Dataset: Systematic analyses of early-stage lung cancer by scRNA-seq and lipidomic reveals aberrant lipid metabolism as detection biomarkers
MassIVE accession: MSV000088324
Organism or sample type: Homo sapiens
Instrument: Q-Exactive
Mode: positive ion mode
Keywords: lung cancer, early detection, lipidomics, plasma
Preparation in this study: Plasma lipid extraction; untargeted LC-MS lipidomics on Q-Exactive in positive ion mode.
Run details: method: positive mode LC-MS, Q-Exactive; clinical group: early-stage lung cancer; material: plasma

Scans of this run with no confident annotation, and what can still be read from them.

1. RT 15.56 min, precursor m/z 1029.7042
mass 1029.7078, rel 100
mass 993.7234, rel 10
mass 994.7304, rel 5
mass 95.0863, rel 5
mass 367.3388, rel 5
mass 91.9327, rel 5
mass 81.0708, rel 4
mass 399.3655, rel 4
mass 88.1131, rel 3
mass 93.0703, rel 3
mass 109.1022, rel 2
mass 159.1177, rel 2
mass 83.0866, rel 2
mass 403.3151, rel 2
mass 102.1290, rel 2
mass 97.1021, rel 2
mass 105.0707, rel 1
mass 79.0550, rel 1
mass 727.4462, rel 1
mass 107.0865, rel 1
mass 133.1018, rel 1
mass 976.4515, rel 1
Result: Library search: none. Formula: undetermined. Small ions: 159.1177 C12H15+, 133.1018 C10H13+, 109.1022 C8H13+, 107.0865 C8H11+, 105.0707 C8H9+, 102.1290 C6H16N+, 97.1021 C7H13+, 95.0863 C7H11+, 93.0703 C7H9+, 88.1131 C5H14N+, 83.0866 C6H11+, 81.0708 C6H9+, 79.0550 C6H7+.

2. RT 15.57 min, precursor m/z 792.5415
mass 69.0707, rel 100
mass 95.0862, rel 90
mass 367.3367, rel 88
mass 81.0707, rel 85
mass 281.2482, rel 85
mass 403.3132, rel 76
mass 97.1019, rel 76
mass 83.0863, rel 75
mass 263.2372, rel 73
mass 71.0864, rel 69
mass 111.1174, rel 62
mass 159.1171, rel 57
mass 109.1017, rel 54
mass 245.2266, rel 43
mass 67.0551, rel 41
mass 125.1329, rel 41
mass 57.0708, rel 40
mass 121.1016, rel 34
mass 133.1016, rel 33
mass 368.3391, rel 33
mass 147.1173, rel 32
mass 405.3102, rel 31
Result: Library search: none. Formula: undetermined. Small ions: 147.1173 C11H15+, 133.1016 C10H13+, 125.1329 C9H17+, 121.1016 C9H13+, 111.1174 C8H15+, 109.1017 C8H13+, 97.1019 C7H13+, 95.0862 C7H11+, 83.0863 C6H11+, 81.0707 C6H9+, 71.0864 C5H11+, 69.0707 C5H9+, 67.0551 C5H7+, 57.0708 C4H9+.

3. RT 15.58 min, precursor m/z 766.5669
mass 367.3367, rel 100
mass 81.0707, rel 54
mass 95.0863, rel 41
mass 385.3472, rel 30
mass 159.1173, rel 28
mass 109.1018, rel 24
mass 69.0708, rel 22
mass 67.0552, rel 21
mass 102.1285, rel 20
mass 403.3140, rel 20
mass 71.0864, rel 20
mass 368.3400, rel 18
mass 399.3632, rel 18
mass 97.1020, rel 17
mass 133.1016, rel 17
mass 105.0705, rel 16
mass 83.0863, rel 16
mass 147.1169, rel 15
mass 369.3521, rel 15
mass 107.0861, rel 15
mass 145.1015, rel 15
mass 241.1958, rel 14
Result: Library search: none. Formula: undetermined. Small ions: 133.1016 C10H13+, 109.1018 C8H13+, 107.0861 C8H11+, 105.0705 C8H9+, 102.1285 C6H16N+, 97.1020 C7H13+, 95.0863 C7H11+, 83.0863 C6H11+, 81.0707 C6H9+, 71.0864 C5H11+, 69.0708 C5H9+, 67.0552 C5H7+.

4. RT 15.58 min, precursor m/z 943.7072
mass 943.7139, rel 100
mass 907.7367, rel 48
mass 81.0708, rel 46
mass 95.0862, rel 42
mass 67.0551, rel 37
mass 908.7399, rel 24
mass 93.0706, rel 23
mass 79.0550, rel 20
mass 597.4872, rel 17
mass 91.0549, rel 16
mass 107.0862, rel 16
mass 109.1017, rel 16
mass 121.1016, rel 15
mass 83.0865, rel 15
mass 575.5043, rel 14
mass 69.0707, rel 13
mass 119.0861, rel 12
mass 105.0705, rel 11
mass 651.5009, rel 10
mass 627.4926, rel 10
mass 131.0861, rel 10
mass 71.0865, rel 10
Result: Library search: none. Formula: undetermined. Precursor loses HCl to 907.7367. Small ions: 131.0861 C10H11+, 121.1016 C9H13+, 119.0861 C9H11+, 109.1017 C8H13+, 107.0862 C8H11+, 105.0705 C8H9+, 95.0862 C7H11+, 93.0706 C7H9+, 91.0549 C7H7+, 83.0865 C6H11+, 81.0708 C6H9+, 79.0550 C6H7+, 71.0865 C5H11+, 69.0707 C5H9+, 67.0551 C5H7+. Commonly read as 91.0549 (benzyl or tropylium), though other structures fit.

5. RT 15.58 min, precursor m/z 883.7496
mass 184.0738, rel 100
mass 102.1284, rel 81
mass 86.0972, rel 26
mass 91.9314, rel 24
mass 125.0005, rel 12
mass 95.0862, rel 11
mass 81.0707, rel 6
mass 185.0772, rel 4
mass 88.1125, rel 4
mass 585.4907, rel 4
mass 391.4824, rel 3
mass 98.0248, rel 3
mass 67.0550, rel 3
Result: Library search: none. Formula: undetermined. Small ions: 102.1284 C6H16N+, 95.0862 C7H11+, 86.0972 C5H12N+, 81.0707 C6H9+.

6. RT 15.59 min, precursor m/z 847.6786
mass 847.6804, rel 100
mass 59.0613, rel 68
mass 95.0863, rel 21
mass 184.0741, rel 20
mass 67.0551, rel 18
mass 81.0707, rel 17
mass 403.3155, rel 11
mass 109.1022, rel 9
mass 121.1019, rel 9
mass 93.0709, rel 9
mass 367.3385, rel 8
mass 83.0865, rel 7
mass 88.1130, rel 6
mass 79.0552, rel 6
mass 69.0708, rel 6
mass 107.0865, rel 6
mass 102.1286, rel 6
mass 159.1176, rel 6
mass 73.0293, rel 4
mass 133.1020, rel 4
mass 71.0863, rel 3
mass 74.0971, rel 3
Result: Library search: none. Formula: undetermined. Small ions: 159.1176 C12H15+, 133.1020 C10H13+, 121.1019 C9H13+, 109.1022 C8H13+, 107.0865 C8H11+, 102.1286 C6H16N+, 95.0863 C7H11+, 93.0709 C7H9+, 88.1130 C5H14N+, 83.0865 C6H11+, 81.0707 C6H9+, 79.0552 C6H7+, 73.0293 C3H5O2+, 69.0708 C5H9+, 67.0551 C5H7+, 59.0613 C2H7N2+.

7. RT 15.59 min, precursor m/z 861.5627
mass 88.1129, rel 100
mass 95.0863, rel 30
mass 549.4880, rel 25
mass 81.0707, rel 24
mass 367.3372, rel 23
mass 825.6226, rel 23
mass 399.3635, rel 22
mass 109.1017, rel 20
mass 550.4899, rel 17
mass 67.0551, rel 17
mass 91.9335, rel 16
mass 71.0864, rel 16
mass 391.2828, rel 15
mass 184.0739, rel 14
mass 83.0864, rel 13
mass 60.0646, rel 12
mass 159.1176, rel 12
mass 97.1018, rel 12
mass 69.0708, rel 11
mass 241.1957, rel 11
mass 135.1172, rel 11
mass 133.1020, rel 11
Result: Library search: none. Formula: undetermined. Small ions: 159.1176 C12H15+, 135.1172 C10H15+, 133.1020 C10H13+, 109.1017 C8H13+, 97.1018 C7H13+, 95.0863 C7H11+, 88.1129 C5H14N+, 83.0864 C6H11+, 81.0707 C6H9+, 71.0864 C5H11+, 69.0708 C5H9+, 67.0551 C5H7+.

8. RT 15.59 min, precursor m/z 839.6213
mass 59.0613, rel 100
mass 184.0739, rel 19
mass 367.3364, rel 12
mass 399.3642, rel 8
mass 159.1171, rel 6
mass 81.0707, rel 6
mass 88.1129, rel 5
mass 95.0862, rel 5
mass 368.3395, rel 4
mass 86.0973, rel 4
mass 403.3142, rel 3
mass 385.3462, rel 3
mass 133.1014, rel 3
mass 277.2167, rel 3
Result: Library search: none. Formula: undetermined. Small ions: 95.0862 C7H11+, 88.1129 C5H14N+, 81.0707 C6H9+, 59.0613 C2H7N2+.

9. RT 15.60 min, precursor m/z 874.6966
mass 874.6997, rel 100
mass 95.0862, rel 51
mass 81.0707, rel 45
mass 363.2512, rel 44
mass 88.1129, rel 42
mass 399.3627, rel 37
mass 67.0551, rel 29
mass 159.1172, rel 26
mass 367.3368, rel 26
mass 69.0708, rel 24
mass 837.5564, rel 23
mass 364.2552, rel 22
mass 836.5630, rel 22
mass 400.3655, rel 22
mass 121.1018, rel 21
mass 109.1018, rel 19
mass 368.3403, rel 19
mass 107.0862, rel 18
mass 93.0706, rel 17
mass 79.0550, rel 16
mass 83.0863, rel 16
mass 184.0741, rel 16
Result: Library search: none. Formula: undetermined. Small ions: 121.1018 C9H13+, 109.1018 C8H13+, 107.0862 C8H11+, 95.0862 C7H11+, 93.0706 C7H9+, 88.1129 C5H14N+, 83.0863 C6H11+, 81.0707 C6H9+, 79.0550 C6H7+, 69.0708 C5H9+, 67.0551 C5H7+.

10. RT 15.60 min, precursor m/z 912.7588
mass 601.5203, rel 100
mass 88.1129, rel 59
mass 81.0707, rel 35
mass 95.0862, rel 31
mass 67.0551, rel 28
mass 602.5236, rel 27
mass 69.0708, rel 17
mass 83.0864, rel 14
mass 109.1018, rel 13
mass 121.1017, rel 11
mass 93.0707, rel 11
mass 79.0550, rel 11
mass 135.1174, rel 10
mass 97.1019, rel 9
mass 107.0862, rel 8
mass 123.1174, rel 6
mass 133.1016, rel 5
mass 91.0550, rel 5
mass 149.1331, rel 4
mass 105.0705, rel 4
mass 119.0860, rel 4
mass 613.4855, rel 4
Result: Tentative composition C57H102NO7+. Confidence 0.65.
Fragment ions: 601.5203 C39H69O4+ | 149.1331 C11H17+ | 135.1174 C10H15+ | 133.1016 C10H13+ | 123.1174 C9H15+ | 121.1017 C9H13+ | 119.0860 C9H11+ | 109.1018 C8H13+ | 107.0862 C8H11+ | 105.0705 C8H9+ | 97.1019 C7H13+ | 95.0862 C7H11+ | 93.0707 C7H9+ | 91.0550 C7H7+ | 83.0864 C6H11+ | 81.0707 C6H9+ | 79.0550 C6H7+ | 69.0708 C5H9+ | 67.0551 C5H7+

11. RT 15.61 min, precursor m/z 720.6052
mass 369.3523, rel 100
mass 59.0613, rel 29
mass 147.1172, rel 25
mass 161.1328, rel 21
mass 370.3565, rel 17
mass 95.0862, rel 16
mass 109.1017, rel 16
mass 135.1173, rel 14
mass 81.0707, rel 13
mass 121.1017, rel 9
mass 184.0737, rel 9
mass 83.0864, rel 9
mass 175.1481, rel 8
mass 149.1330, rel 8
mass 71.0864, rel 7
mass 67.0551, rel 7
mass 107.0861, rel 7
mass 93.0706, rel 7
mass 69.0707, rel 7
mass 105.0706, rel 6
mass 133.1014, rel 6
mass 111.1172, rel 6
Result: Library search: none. Formula: undetermined. Small ions: 149.1330 C11H17+, 135.1173 C10H15+, 121.1017 C9H13+, 111.1172 C8H15+, 109.1017 C8H13+, 107.0861 C8H11+, 105.0706 C8H9+, 95.0862 C7H11+, 93.0706 C7H9+, 83.0864 C6H11+, 81.0707 C6H9+, 71.0864 C5H11+, 69.0707 C5H9+, 67.0551 C5H7+, 59.0613 C2H7N2+.

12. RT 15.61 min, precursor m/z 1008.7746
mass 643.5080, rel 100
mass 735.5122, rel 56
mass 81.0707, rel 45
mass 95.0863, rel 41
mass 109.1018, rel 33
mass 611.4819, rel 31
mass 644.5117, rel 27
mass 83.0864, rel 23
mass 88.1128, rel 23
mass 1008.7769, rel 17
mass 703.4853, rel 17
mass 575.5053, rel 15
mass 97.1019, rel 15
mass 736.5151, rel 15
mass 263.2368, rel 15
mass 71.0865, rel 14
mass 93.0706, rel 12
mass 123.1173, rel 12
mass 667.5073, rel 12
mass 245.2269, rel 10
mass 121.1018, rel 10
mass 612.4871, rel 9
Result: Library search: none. Formula: undetermined. Small ions: 123.1173 C9H15+, 121.1018 C9H13+, 109.1018 C8H13+, 97.1019 C7H13+, 95.0863 C7H11+, 93.0706 C7H9+, 88.1128 C5H14N+, 83.0864 C6H11+, 81.0707 C6H9+, 71.0865 C5H11+.

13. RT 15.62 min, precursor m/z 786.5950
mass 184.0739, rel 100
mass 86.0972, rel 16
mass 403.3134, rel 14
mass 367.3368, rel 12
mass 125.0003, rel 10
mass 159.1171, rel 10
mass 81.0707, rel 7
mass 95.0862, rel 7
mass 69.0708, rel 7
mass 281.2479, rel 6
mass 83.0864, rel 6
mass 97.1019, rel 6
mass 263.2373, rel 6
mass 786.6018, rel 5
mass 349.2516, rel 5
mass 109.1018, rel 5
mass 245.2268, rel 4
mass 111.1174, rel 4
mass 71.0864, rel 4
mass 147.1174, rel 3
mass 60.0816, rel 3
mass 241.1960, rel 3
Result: Tentative composition C44H85NO8P+. This scan alone may not settle the call. Confidence 0.53.
Fragment ions: 786.6018 C44H85NO8P+ (precursor) | 367.3368 C27H43+ | 349.2516 C18H38O4P+ | 281.2479 C18H33O2+ | 263.2373 C18H31O+ | 245.2268 C18H29+ | 159.1171 C12H15+ | 125.0003 C2H6O4P+ | 109.1018 C8H13+ | 97.1019 C7H13+ | 95.0862 C7H11+ | 86.0972 C5H12N+ | 83.0864 C6H11+ | 81.0707 C6H9+ | 69.0708 C5H9+

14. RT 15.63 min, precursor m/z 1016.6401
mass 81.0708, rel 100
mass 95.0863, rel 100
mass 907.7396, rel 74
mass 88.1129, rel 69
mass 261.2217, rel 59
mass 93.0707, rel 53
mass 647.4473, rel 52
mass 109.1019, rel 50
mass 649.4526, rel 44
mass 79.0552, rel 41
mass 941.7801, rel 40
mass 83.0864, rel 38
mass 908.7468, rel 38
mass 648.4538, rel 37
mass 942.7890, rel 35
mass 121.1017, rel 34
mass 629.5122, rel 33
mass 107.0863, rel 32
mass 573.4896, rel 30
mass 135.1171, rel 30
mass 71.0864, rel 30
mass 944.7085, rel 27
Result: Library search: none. Formula: undetermined. Small ions: 121.1017 C9H13+, 109.1019 C8H13+, 107.0863 C8H11+, 95.0863 C7H11+, 93.0707 C7H9+, 88.1129 C5H14N+, 83.0864 C6H11+, 81.0708 C6H9+, 79.0552 C6H7+, 71.0864 C5H11+.

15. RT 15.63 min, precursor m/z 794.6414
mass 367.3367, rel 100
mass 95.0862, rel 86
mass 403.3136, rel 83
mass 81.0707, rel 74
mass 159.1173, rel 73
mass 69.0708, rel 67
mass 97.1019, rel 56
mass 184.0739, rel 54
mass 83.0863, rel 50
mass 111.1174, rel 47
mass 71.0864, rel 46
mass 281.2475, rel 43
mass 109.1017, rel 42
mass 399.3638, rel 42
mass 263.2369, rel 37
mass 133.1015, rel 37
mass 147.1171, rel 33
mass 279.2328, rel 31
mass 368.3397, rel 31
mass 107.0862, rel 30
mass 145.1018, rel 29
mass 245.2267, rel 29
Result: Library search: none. Formula: undetermined. Small ions: 145.1018 C11H13+, 111.1174 C8H15+, 109.1017 C8H13+, 107.0862 C8H11+, 97.1019 C7H13+, 95.0862 C7H11+, 83.0863 C6H11+, 81.0707 C6H9+, 71.0864 C5H11+, 69.0708 C5H9+.
